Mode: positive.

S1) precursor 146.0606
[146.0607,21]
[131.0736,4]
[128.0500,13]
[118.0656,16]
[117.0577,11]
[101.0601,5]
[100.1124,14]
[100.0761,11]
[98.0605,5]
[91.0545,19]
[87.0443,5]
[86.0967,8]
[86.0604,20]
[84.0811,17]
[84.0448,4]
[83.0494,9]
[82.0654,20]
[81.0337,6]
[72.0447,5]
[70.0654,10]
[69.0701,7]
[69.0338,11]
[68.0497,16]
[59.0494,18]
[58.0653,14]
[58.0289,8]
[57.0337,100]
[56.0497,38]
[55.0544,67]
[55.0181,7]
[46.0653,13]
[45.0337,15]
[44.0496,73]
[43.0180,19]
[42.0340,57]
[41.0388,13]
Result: Composition C9H8NO+; not identified further. Energy setting: 80.

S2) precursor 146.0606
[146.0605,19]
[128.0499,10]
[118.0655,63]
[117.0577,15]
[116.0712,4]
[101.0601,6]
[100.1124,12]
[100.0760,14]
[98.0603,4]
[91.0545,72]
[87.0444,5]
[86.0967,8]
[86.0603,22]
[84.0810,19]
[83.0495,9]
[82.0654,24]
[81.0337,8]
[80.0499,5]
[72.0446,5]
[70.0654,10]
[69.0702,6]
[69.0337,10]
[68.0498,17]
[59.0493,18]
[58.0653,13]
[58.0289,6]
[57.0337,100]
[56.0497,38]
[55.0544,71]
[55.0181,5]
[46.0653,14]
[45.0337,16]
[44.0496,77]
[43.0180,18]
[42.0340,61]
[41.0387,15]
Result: Composition C9H8NO+; not identified further. Energy setting: 80.

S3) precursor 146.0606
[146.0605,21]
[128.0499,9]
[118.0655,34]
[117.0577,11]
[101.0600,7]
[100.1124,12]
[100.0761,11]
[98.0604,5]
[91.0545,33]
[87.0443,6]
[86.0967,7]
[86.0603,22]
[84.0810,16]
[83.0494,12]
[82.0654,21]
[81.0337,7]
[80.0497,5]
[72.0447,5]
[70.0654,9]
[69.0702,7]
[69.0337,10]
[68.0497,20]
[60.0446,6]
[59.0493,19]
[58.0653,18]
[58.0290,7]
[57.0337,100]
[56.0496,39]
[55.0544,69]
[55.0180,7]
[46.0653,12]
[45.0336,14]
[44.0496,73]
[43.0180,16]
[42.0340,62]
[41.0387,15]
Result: Composition C9H8NO+; not identified further. Energy setting: 80.

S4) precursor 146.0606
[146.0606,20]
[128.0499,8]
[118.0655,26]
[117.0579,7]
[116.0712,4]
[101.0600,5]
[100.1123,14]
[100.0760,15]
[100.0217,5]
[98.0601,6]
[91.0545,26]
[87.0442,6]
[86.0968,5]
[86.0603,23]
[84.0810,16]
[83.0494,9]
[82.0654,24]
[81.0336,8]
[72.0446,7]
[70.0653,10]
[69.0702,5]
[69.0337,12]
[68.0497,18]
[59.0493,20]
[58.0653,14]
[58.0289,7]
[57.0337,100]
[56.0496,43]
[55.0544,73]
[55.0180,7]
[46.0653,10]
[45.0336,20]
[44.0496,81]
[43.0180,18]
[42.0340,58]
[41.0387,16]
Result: Composition C9H8NO+; not identified further. Energy setting: 80.

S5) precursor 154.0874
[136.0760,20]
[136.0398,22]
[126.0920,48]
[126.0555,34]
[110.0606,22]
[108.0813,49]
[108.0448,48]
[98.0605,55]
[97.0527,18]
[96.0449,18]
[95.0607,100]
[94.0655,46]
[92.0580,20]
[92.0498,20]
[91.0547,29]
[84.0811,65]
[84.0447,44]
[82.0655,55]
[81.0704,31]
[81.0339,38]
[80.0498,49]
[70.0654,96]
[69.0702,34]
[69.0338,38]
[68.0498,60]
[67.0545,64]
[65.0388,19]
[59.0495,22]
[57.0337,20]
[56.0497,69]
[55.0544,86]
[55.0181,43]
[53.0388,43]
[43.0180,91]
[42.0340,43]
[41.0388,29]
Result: Composition C8H12NO2+; not identified further. Confidence 0.92. Energy setting: 80.
Peak formulas, by exact mass: m/z 136.0760 C8H10NO+ (loss of H2O); m/z 126.0920 C7H12NO+ (loss of CO); m/z 126.0555 C6H8NO2+ (loss of C2H4); m/z 110.0606 C6H8NO+ (loss of C2H4O); m/z 108.0813 C7H10N+ (loss of CH2O2); m/z 108.0448 C6H6NO+ (loss of C2H6O); m/z 98.0605 C5H8NO+ (loss of C3H4O); m/z 96.0449 C5H6NO+ (loss of C3H6O); m/z 94.0655 C6H8N+ (loss of C2H4O2); m/z 92.0498 C6H6N+ (loss of C2H6O2); m/z 91.0547 C7H7+ (loss of CH5NO2); m/z 84.0811 C5H10N+ (loss of C3H2O2); m/z 84.0447 C4H6NO+ (loss of C4H6O); m/z 82.0655 C5H8N+ (loss of C3H4O2); m/z 81.0704 C6H9+ (loss of C2H3NO2); m/z 81.0339 C5H5O+ (loss of C3H7NO); m/z 80.0498 C5H6N+ (loss of C3H6O2); m/z 70.0654 C4H8N+ (loss of C4H4O2); m/z 69.0702 C5H9+ (loss of C3H3NO2); m/z 69.0338 C4H5O+ (loss of C4H7NO); m/z 68.0498 C4H6N+ (loss of C4H6O2); m/z 67.0545 C5H7+ (loss of C3H5NO2); m/z 65.0388 C5H5+ (loss of C3H7NO2); m/z 59.0495 C3H7O+ (loss of C5H5NO); m/z 57.0337 C3H5O+ (loss of C5H7NO); m/z 56.0497 C3H6N+ (loss of C5H6O2); m/z 55.0544 C4H7+ (loss of C4H5NO2); m/z 55.0181 C3H3O+ (loss of C5H9NO); m/z 53.0388 C4H5+; m/z 43.0180 C2H3O+; m/z 42.0340 C2H4N+; m/z 41.0388 C3H5+

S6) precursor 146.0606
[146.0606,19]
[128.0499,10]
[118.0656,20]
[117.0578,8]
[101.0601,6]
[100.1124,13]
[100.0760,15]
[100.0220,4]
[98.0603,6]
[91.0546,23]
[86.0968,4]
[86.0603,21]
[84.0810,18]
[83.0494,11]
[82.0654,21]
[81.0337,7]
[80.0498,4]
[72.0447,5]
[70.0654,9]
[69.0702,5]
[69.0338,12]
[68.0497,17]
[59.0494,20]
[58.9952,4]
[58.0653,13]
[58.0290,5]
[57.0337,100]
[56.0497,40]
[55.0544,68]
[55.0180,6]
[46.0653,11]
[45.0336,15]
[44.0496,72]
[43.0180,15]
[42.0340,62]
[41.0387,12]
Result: Composition C9H8NO+; not identified further. Energy setting: 80.

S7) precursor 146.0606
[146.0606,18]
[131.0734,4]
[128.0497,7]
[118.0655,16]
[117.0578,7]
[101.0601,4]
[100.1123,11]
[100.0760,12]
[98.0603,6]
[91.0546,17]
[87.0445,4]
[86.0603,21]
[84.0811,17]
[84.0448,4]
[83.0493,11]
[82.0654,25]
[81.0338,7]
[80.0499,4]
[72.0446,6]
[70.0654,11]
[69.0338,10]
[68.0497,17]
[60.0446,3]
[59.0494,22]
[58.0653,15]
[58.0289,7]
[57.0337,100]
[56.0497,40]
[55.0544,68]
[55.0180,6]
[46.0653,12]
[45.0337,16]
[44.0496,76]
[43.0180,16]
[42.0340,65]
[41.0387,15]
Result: Composition C9H8NO+; not identified further. Energy setting: 80.

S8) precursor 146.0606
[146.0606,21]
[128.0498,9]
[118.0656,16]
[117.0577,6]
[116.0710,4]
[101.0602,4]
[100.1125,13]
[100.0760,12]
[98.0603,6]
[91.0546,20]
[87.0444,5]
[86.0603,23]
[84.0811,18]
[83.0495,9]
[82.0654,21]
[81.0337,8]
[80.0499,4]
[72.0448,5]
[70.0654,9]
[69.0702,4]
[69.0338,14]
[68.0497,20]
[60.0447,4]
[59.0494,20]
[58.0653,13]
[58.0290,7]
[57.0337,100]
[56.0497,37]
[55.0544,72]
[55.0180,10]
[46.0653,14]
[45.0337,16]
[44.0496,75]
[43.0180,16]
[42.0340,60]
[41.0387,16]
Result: Composition C9H8NO+; not identified further. Possibly formed in the source. Energy setting: 80.

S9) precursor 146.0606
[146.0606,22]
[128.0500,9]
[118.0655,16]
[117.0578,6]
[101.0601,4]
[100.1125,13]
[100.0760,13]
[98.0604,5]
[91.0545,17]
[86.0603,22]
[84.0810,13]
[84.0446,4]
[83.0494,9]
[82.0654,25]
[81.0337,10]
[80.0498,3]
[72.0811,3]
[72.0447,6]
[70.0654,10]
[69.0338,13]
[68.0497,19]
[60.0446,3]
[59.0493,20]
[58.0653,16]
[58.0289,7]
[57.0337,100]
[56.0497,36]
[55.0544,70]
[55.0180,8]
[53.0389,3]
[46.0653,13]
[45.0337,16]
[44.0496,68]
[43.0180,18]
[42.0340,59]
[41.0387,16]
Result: Composition C9H8NO+; not identified further. Possibly formed in the source. Energy setting: 80.

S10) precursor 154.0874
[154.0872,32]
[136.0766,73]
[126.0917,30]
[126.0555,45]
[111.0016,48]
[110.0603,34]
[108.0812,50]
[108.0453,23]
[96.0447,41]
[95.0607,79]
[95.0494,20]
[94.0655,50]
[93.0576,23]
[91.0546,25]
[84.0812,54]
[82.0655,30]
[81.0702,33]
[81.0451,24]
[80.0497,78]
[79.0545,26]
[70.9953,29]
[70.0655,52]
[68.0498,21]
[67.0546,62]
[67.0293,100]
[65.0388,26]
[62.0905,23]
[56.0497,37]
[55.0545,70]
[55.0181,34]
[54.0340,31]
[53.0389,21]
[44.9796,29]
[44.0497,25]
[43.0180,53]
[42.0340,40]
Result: Composition C8H12NO2+; not identified further. Confidence 0.92. Energy setting: 80.
Peak formulas, by exact mass: m/z 154.0872 precursor; m/z 136.0766 C8H10NO+ (loss of H2O); m/z 126.0917 C7H12NO+ (loss of CO); m/z 126.0555 C6H8NO2+ (loss of C2H4); m/z 110.0603 C6H8NO+ (loss of C2H4O); m/z 108.0812 C7H10N+ (loss of CH2O2); m/z 108.0453 C6H6NO+ (loss of C2H6O); m/z 96.0447 C5H6NO+ (loss of C3H6O); m/z 95.0494 C6H7O+ (loss of C2H5NO); m/z 94.0655 C6H8N+ (loss of C2H4O2); m/z 93.0576 C6H7N+•; m/z 91.0546 C7H7+ (loss of CH5NO2); m/z 84.0812 C5H10N+ (loss of C3H2O2); m/z 82.0655 C5H8N+ (loss of C3H4O2); m/z 81.0702 C6H9+ (loss of C2H3NO2); m/z 80.0497 C5H6N+ (loss of C3H6O2); m/z 79.0545 C6H7+ (loss of C2H5NO2); m/z 70.0655 C4H8N+ (loss of C4H4O2); m/z 68.0498 C4H6N+ (loss of C4H6O2); m/z 67.0546 C5H7+ (loss of C3H5NO2); m/z 65.0388 C5H5+ (loss of C3H7NO2); m/z 56.0497 C3H6N+ (loss of C5H6O2); m/z 55.0545 C4H7+ (loss of C4H5NO2); m/z 55.0181 C3H3O+ (loss of C5H9NO); m/z 54.0340 C3H4N+; m/z 53.0389 C4H5+; m/z 44.0497 C2H6N+; m/z 43.0180 C2H3O+; m/z 42.0340 C2H4N+

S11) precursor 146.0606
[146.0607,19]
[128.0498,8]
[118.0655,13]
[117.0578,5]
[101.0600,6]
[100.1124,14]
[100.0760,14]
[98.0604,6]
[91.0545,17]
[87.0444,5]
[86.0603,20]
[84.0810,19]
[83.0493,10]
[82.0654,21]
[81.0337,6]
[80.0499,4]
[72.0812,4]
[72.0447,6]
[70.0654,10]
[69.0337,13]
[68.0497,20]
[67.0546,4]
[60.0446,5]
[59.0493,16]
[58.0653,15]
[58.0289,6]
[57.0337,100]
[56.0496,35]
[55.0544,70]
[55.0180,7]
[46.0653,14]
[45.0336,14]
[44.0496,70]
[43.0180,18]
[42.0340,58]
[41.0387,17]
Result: Composition C9H8NO+; not identified further. Possibly formed in the source. Energy setting: 80.

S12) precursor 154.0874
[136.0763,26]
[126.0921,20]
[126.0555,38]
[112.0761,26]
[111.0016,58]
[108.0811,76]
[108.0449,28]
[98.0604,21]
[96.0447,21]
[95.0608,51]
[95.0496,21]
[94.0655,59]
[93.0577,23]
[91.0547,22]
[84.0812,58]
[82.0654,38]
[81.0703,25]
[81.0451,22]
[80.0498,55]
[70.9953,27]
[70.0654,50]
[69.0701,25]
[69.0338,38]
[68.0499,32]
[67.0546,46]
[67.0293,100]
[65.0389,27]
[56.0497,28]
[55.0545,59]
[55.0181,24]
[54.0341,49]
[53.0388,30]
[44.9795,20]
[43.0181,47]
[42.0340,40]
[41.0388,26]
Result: Composition C8H12NO2+; not identified further. Confidence 0.92. Energy setting: 80.
Peak formulas, by exact mass: m/z 136.0763 C8H10NO+ (loss of H2O); m/z 126.0921 C7H12NO+ (loss of CO); m/z 126.0555 C6H8NO2+ (loss of C2H4); m/z 112.0761 C6H10NO+ (loss of C2H2O); m/z 108.0811 C7H10N+ (loss of CH2O2); m/z 108.0449 C6H6NO+ (loss of C2H6O); m/z 98.0604 C5H8NO+ (loss of C3H4O); m/z 96.0447 C5H6NO+ (loss of C3H6O); m/z 95.0496 C6H7O+ (loss of C2H5NO); m/z 94.0655 C6H8N+ (loss of C2H4O2); m/z 93.0577 C6H7N+•; m/z 91.0547 C7H7+ (loss of CH5NO2); m/z 84.0812 C5H10N+ (loss of C3H2O2); m/z 82.0654 C5H8N+ (loss of C3H4O2); m/z 81.0703 C6H9+ (loss of C2H3NO2); m/z 80.0498 C5H6N+ (loss of C3H6O2); m/z 70.0654 C4H8N+ (loss of C4H4O2); m/z 69.0701 C5H9+ (loss of C3H3NO2); m/z 69.0338 C4H5O+ (loss of C4H7NO); m/z 68.0499 C4H6N+ (loss of C4H6O2); m/z 67.0546 C5H7+ (loss of C3H5NO2); m/z 65.0389 C5H5+ (loss of C3H7NO2); m/z 56.0497 C3H6N+ (loss of C5H6O2); m/z 55.0545 C4H7+ (loss of C4H5NO2); m/z 55.0181 C3H3O+ (loss of C5H9NO); m/z 54.0341 C3H4N+; m/z 53.0388 C4H5+; m/z 43.0181 C2H3O+; m/z 42.0340 C2H4N+; m/z 41.0388 C3H5+

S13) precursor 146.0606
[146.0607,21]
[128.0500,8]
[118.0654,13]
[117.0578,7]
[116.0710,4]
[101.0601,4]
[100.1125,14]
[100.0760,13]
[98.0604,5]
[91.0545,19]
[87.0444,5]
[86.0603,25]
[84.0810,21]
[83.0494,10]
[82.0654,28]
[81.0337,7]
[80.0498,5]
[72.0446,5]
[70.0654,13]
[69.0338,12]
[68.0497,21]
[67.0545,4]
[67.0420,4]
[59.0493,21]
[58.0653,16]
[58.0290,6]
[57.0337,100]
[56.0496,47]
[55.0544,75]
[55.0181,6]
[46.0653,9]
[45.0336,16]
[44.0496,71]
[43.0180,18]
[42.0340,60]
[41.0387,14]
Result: Composition C9H8NO+; not identified further. Possibly formed in the source. Energy setting: 80.

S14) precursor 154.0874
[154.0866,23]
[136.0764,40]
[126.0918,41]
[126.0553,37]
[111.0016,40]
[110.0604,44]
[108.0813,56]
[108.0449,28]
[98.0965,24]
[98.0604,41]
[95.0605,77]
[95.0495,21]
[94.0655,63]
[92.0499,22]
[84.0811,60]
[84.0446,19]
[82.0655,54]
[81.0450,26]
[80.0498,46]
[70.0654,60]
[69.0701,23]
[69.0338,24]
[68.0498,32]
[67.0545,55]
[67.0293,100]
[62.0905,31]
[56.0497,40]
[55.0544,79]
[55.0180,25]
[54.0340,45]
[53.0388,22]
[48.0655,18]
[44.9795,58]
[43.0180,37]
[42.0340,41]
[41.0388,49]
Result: Composition C8H12NO2+; not identified further. Confidence 0.92. Energy setting: 80.
Peak formulas, by exact mass: m/z 154.0866 precursor; m/z 136.0764 C8H10NO+ (loss of H2O); m/z 126.0918 C7H12NO+ (loss of CO); m/z 126.0553 C6H8NO2+ (loss of C2H4); m/z 110.0604 C6H8NO+ (loss of C2H4O); m/z 108.0813 C7H10N+ (loss of CH2O2); m/z 108.0449 C6H6NO+ (loss of C2H6O); m/z 98.0965 C6H12N+ (loss of C2O2); m/z 98.0604 C5H8NO+ (loss of C3H4O); m/z 95.0495 C6H7O+ (loss of C2H5NO); m/z 94.0655 C6H8N+ (loss of C2H4O2); m/z 92.0499 C6H6N+ (loss of C2H6O2); m/z 84.0811 C5H10N+ (loss of C3H2O2); m/z 84.0446 C4H6NO+ (loss of C4H6O); m/z 82.0655 C5H8N+ (loss of C3H4O2); m/z 80.0498 C5H6N+ (loss of C3H6O2); m/z 70.0654 C4H8N+ (loss of C4H4O2); m/z 69.0701 C5H9+ (loss of C3H3NO2); m/z 68.0498 C4H6N+ (loss of C4H6O2); m/z 67.0545 C5H7+ (loss of C3H5NO2); m/z 56.0497 C3H6N+ (loss of C5H6O2); m/z 55.0544 C4H7+ (loss of C4H5NO2); m/z 55.0180 C3H3O+ (loss of C5H9NO); m/z 54.0340 C3H4N+; m/z 53.0388 C4H5+; m/z 43.0180 C2H3O+; m/z 42.0340 C2H4N+; m/z 41.0388 C3H5+

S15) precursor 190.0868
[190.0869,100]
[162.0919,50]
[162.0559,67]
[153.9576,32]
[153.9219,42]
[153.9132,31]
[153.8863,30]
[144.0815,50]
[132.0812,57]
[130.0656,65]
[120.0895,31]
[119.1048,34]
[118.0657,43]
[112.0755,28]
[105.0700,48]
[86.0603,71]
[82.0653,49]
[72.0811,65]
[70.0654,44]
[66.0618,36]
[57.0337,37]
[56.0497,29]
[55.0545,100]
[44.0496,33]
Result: C11H12NO2+; most likely C11H11NO2 as [M+H]+. No structure assigned. Class: Indoles and derivatives. Confidence 0.88. Energy setting: 60.
Ranked candidates for C11H11NO2 [M+H]+: 0.30 Indole-3-propionic acid, O=C(O)CCc1c[nH]c2ccccc12; 0.04 2-hydroxy-3-(1H-indol-3-yl)propanal, O=CC(O)Cc1c[nH]c2ccccc12; 0.66 other
Peak formulas, by exact mass: m/z 190.0869 precursor; m/z 162.0919 C10H12NO+ (loss of CO); m/z 162.0559 C9H8NO2+ (loss of C2H4); m/z 144.0815 C10H10N+ (loss of CH2O2); m/z 132.0812 C9H10N+ (loss of C2H2O2); m/z 130.0656 C9H8N+ (loss of C2H4O2); m/z 118.0657 C8H8N+ (loss of C3H4O2); m/z 105.0700 C8H9+ (loss of C3H3NO2); m/z 86.0603 C4H8NO+; m/z 82.0653 C5H8N+; m/z 70.0654 C4H8N+; m/z 57.0337 C3H5O+; m/z 56.0497 C3H6N+; m/z 55.0545 C4H7+; m/z 44.0496 C2H6N+

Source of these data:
Instrument: Thermo Orbitrap Exploris 480
Clinical group: healthy control
Extract: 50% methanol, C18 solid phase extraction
Material: feces
Sample: sample source: Fecal sample; chromatography: Reversed phase; CORTECS UPLC T3 (50 x 2.1mm, 1.6um); condition: Control
Study: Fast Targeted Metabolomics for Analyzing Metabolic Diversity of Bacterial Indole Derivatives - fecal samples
